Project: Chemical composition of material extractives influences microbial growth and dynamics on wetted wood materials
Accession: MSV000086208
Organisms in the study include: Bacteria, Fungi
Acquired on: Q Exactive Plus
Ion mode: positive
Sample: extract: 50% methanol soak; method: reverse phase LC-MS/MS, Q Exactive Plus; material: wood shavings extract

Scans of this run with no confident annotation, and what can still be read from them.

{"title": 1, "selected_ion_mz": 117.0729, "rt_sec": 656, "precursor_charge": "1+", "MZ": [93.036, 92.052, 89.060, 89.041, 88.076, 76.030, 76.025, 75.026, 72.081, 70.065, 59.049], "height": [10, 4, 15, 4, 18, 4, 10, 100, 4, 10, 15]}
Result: Neutral losses: C3H6 to 75.026.

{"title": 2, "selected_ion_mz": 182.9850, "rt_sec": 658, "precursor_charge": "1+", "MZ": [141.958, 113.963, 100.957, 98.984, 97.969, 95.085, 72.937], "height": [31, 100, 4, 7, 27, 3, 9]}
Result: Reads as inorganic or metal-containing ion. Estimated probability 0.80.

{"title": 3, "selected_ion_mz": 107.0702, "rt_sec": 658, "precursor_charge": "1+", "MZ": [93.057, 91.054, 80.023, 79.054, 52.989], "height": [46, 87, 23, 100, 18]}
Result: Ion formula probably C4H11O3+. Much of the strong signal is not assigned to this ion.

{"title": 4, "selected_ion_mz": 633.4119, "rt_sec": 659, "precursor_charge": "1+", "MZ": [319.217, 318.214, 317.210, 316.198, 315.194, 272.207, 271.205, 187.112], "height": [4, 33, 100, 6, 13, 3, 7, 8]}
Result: Ion formula probably C40H57O6+. Estimated probability 0.57.
Fragment ions: 187.112 = C13H15O+ | 271.205 = C19H27O+ | 315.194 = C20H27O3+ | 317.210 = C20H29O3+

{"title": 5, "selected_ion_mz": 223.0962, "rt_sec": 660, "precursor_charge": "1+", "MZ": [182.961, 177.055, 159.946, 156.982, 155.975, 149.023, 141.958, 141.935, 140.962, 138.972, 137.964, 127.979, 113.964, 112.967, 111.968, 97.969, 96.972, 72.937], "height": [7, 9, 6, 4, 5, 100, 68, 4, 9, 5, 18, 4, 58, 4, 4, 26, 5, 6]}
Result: Tentatively Diethyl phthalate, CCOC(=O)c1ccccc1C(=O)OCC (C12H14O4, [M+H]+). Much of the strong signal is not assigned to this ion.

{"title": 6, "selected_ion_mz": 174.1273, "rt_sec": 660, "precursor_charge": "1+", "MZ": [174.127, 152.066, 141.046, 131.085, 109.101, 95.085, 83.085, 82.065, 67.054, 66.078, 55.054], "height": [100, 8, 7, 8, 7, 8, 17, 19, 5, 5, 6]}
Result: Likely formula C12H15N ([M+H]+, ion C12H16N+). Estimated probability 0.81.
Fragment ions: 55.054 = C4H7+ | 67.054 = C5H7+ | 82.065 = C5H8N+ loss of C7H8 | 83.085 = C6H11+ loss of C6H5N | 95.085 = C7H11+ loss of C5H5N | 109.101 = C8H13+ loss of C4H3N | 131.085 = C10H11+ loss of C2H5N | 174.127 = C12H16N+ precursor

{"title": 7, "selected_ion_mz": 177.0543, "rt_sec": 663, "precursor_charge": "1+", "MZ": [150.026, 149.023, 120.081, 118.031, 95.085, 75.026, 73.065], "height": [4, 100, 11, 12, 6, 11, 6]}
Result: Neutral losses: C2H4 to 149.023. Candidate ion formulas, none certain: C10H9O3+ (score 0.63, explains 40%).

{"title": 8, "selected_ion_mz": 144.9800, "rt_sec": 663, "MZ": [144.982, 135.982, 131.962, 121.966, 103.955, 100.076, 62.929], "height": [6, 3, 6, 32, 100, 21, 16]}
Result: Reads as inorganic or metal-containing ion. Estimated probability 0.80.

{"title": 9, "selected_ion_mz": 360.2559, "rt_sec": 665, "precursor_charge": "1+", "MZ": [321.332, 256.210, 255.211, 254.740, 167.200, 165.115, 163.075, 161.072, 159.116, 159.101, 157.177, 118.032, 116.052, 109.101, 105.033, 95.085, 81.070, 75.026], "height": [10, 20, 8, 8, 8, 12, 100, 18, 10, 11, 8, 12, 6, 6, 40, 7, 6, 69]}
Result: Candidate ion formulas, none certain: C19H38NO3S+ (score 0.70, explains 75%). Top candidate: [M+H]+ of C19H37NO3S. Assuming C19H38NO3S+: main product ions: 256.210 C15H30NS+, 255.211 C19H27+, 163.075 C10H11O2+, 159.101 C8H15O3+, 118.032 C4H8NOS+, 116.052 C5H10NS+, 109.101 C8H13+, 105.033 C7H5O+, 95.085 C7H11+, 81.070 C6H9+, 75.026 C3H7S+.

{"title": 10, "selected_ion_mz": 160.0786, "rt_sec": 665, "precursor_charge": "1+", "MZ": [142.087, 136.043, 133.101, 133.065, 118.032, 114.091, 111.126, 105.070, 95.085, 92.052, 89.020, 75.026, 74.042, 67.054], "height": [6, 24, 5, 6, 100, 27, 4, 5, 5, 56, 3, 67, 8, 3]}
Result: Ion formula probably C7H14NOS+. Estimated probability 0.57.
Fragment ions: 75.026 = C3H7S+ loss of C4H7NO | 92.052 = C3H10NS+ loss of C4H4O | 95.085 = C7H11+ loss of H3NOS | 114.091 = C6H12NO+ loss of CH2S | 118.032 = C4H8NOS+ loss of C3H6

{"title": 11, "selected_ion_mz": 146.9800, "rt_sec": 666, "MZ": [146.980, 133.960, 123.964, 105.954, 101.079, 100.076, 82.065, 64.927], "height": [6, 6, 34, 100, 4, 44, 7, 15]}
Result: Reads as inorganic or metal-containing ion. A better scan would help confirm this. Estimated probability 0.78.

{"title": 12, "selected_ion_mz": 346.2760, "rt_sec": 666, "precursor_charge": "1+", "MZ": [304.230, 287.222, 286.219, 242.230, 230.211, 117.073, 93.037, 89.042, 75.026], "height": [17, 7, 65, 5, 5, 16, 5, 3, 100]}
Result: Neutral losses: C3H6 to 304.230. Candidate ion formulas, none certain: C19H40NO2S+ (score 0.45, explains 80%).

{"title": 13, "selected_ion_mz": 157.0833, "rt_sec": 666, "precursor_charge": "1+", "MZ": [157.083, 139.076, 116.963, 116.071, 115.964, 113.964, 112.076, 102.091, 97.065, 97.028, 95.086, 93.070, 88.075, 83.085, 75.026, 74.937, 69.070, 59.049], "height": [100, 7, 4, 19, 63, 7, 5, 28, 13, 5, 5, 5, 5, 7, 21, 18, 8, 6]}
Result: Small ions: 116.071 C5H10NO2+, 112.076 C6H10NO+, 97.028 C5H5O2+, 88.075 C4H10NO+, 59.049 C3H7O+.

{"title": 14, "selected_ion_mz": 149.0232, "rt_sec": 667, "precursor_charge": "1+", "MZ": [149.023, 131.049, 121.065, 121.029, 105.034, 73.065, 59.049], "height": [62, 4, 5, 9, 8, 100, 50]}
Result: Ion formula C8H5O3+; adduct and structure open. A better scan would help confirm this. Much of the strong signal is not assigned to this ion.

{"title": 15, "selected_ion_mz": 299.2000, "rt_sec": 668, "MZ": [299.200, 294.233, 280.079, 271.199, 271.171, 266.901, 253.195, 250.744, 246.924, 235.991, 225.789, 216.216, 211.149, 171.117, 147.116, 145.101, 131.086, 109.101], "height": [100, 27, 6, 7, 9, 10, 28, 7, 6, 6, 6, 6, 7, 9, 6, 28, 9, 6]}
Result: Ion formula C20H27O2+; adduct and structure open. Estimated probability 0.98.
Ranked candidates: 30% 5,6-epoxyretinoate, CC(C=CC12OC1(C)CCCC2(C)C)=CC=CC(C)=CC(=O)O as [M+H-H2O]+ | 6% C=C(C)c1ccc2c(c1)CCC1C(C)(C(=O)O)CCCC21C as [M+H]+ | 6% C=C1C2C=CC3C4(C)CCCC(C)(C(=O)O)C4CCC3(C2)C1O as [M+H-H2O]+ | 58% none of these
Fragment ions: 109.101 = C8H13+ | 131.086 = C10H11+ | 145.101 = C11H13+ | 147.116 = C11H15+ | 171.117 = C13H15+ | 211.149 = C16H19+ loss of C4H8O2 | 253.195 = C19H25+ loss of CH2O2 | 299.200 = C20H27O2+ precursor

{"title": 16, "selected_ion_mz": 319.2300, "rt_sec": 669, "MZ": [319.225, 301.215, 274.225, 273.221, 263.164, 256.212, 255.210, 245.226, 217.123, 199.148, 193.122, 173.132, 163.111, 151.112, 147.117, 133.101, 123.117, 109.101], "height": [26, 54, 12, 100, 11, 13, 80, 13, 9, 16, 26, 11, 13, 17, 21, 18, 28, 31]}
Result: Small ions: 109.101 C8H13+.

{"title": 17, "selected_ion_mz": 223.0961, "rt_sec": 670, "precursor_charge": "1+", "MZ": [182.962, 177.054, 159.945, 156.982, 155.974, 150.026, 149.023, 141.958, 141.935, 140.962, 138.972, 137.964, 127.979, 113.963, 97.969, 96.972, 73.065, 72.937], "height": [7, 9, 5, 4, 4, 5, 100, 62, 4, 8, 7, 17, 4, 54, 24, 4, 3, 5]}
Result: Tentatively Diethyl phthalate, CCOC(=O)c1ccccc1C(=O)OCC (C12H14O4, [M+H]+). Much of the strong signal is not assigned to this ion.

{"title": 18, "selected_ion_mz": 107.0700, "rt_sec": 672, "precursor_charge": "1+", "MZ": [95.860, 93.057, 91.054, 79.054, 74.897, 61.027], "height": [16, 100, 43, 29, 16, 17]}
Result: Ion formula probably C4H11O3+. A better scan would help confirm this. Much of the strong signal is not assigned to this ion.

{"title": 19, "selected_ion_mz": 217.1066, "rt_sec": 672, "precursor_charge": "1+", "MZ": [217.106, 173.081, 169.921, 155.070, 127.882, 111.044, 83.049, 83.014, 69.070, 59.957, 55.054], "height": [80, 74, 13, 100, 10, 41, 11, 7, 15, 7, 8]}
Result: Tentatively Lactone G (AA-DEG), O=C1CCCCC(=O)OCCOCCO1 (C10H16O5, [M+H]+). Estimated probability 0.66.
Ranked candidates: 66% Lactone G (AA-DEG), O=C1CCCCC(=O)OCCOCCO1 as [M+H]+ | 7% bis(2-hydroxyethyl) hexanedioate, O=C(CCCCC(=O)OCCO)OCCO as [M+H-H2O]+ | 6% 6-[2-(2-hydroxyethoxy)ethoxy]-6-oxohexanoic acid, O=C(O)CCCCC(=O)OCCOCCO as [M+H-H2O]+ | 21% none of these
Fragment ions: 55.054 = C4H7+ | 69.070 = C5H9+ | 83.049 = C5H7O+ | 111.044 = C6H7O2+ | 155.070 = C8H11O3+ loss of C2H6O2 | 173.081 = C8H13O4+ loss of C2H4O | 217.106 = C10H17O5+ precursor

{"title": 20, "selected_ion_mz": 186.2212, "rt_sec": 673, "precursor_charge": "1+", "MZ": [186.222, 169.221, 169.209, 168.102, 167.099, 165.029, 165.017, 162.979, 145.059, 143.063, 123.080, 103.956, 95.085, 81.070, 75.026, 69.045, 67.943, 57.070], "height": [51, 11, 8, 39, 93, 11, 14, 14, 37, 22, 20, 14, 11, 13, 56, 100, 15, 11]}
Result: Ion formula probably C12H28N+. The call may need more than this one scan. Much of the strong signal is not assigned to this ion.

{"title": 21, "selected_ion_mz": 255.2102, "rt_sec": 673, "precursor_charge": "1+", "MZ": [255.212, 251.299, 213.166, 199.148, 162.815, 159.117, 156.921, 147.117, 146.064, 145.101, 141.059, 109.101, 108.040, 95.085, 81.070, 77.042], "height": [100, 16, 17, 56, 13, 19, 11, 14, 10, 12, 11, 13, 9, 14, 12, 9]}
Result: Ion formula probably C19H27+. Estimated probability 0.81.
Fragment ions: 81.070 = C6H9+ | 95.085 = C7H11+ | 109.101 = C8H13+ | 145.101 = C11H13+ | 147.117 = C11H15+ | 159.117 = C12H15+ loss of C7H12 | 199.148 = C15H19+ loss of C4H8 | 255.212 = C19H27+ precursor

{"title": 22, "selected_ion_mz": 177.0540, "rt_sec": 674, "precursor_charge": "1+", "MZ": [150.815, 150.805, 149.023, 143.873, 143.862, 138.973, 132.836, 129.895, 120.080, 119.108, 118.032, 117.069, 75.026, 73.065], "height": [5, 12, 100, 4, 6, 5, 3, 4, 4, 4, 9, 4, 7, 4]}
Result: Tentatively Monoethyl phthalate, CCOC(=O)c1ccccc1C(=O)O (C10H10O4, [M+H-H2O]+). Estimated probability 0.59.
Ranked candidates for C10H10O4 [M+H-H2O]+: 59% Monoethyl phthalate, CCOC(=O)c1ccccc1C(=O)O | 41% none of these
Fragment ions: 149.023 = C8H5O3+ loss of C2H4

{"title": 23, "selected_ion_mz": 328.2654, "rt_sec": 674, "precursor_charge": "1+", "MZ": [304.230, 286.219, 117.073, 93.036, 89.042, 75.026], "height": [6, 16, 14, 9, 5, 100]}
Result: Neutral losses: C3H6 to 286.219. Candidate ion formulas, none certain: C19H38NOS+ (score 0.14, explains 76%).

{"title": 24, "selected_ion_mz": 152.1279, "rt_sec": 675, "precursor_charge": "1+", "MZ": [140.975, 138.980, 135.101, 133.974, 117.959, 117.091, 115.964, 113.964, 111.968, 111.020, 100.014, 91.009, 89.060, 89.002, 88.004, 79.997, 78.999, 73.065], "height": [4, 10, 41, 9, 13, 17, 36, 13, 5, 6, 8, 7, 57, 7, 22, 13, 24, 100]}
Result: Tentatively 2-(2-Ethoxyethoxy)ethanol, CCOCCOCCO (C6H14O3, [M+NH4]+). Likely class: Organooxygen compounds. Estimated probability 0.58.
Ranked candidates for C6H14O3 [M+NH4]+: 58% 2-(2-Ethoxyethoxy)ethanol, CCOCCOCCO | 42% none of these
Fragment ions: 73.065 = C4H9O+ loss of C2H9NO2 | 89.060 = C4H9O2+ loss of C2H9NO | 117.091 = C6H13O2+ loss of H2O + NH3 | 135.101 = C6H15O3+ loss of NH3

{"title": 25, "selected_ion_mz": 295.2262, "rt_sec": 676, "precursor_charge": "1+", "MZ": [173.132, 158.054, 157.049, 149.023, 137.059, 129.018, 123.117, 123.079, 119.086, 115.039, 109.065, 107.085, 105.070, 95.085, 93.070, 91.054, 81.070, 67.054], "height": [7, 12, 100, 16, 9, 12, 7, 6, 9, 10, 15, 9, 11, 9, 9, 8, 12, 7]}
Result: Ion formula C18H31O3+; adduct and structure open. Much of the strong signal is not assigned to this ion.
